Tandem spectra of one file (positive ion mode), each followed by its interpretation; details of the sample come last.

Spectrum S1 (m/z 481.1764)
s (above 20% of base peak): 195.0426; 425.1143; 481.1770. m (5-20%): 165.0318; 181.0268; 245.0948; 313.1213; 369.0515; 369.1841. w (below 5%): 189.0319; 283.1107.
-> Tentative formulas, best first: C20H35O9P2+ 0.45; C25H31NaO6P+ 0.20. Precursor loses C4H8 to 425.1143. Retention time: 5.1 min.

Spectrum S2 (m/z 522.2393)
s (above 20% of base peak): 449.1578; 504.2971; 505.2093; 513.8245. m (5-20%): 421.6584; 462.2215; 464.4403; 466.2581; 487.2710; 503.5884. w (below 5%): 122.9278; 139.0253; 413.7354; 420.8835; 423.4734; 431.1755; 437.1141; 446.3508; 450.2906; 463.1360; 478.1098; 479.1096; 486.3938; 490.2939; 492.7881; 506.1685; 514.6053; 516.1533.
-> Tentative composition C32H32N3O4+. A better scan would help confirm this. Retention time: 5.1 min.

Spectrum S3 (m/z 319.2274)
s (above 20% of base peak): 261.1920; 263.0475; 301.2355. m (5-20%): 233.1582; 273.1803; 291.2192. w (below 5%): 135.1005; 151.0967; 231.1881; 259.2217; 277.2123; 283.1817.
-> Composition C20H31O3+; not identified further. A better scan would help confirm this. Some main peaks are unassigned, so the spectrum may be mixed. Retention time: 5.3 min.

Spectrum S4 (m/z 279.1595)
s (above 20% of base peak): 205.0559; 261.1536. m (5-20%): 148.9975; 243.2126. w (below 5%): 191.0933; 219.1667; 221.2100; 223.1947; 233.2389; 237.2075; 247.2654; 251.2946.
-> Composition C16H23O4+; not identified further. A better scan would help confirm this. Some main peaks are unassigned, so the spectrum may be mixed. Retention time: 5.3 min.

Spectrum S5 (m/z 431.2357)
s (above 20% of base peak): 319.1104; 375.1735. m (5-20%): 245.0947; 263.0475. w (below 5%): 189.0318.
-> Tentative formulas, best first: C25H36O4P+ 0.36. Precursor loses C4H8 to 375.1735. Retention time: 5.3 min.

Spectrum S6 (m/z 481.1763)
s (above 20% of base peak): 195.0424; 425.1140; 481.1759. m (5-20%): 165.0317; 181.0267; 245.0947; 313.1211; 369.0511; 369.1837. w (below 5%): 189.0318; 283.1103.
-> Tentative formulas, best first: C20H35O9P2+ 0.50; C25H31NaO6P+ 0.21. Precursor loses C4H8 to 425.1140. Retention time: 5.4 min.

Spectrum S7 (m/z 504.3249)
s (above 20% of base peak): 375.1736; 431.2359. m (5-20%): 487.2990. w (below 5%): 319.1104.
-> Tentative composition C29H47NO4P+. Confidence 0.59. Retention time: 5.5 min.
Ranked candidates for C29H43O4P [M+NH4]+: CC(C)(C)c1cc2c(c(C(C)(C)C)c1)OP(=O)(O)Oc1c(cc(C(C)(C)C)cc1C(C)(C)C)C2 47% | other 53%
Peak formulas, by exact mass: 319.1104 = C17H20O4P+ | 375.1736 = C21H28O4P+ | 431.2359 = C25H36O4P+ (C4H11N lost) | 487.2990 = C29H44O4P+ (NH3 lost)

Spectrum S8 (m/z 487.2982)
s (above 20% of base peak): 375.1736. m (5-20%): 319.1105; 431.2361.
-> Tentatively CC(C)(C)c1cc2c(c(C(C)(C)C)c1)OP(=O)(O)Oc1c(cc(C(C)(C)C)cc1C(C)(C)C)C2 (C29H43O4P, [M+H]+). Class: Organic phosphoric acids and derivatives. Confidence 0.54. Retention time: 5.6 min.
Ranked candidates for C29H43O4P [M+H]+: CC(C)(C)c1cc2c(c(C(C)(C)C)c1)OP(=O)(O)Oc1c(cc(C(C)(C)C)cc1C(C)(C)C)C2 54% | CC(C)(C)c1ccc2c(C(C)(C)C)c1Cc1c(C(C)(C)C)ccc(c1C(C)(C)C)OP(=O)(O)O2 4% | COP1(=O)Oc2c(cc(C(C)(C)C)cc2C(C)(C)C)-c2cc(C(C)(C)C)cc(C(C)(C)C)c2O1 4% | CC(C)(C)c1cc2c(c(C(C)(C)C)c1)Cc1c(cc(C(C)(C)C)cc1C(C)(C)C)OP(=O)(O)O2 4% | other 34%
Peak formulas, by exact mass: 319.1105 = C17H20O4P+ | 375.1736 = C21H28O4P+ | 431.2361 = C25H36O4P+ (C4H8 lost)

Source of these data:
Mass spectrometer: LTQ Velos ETD
Sample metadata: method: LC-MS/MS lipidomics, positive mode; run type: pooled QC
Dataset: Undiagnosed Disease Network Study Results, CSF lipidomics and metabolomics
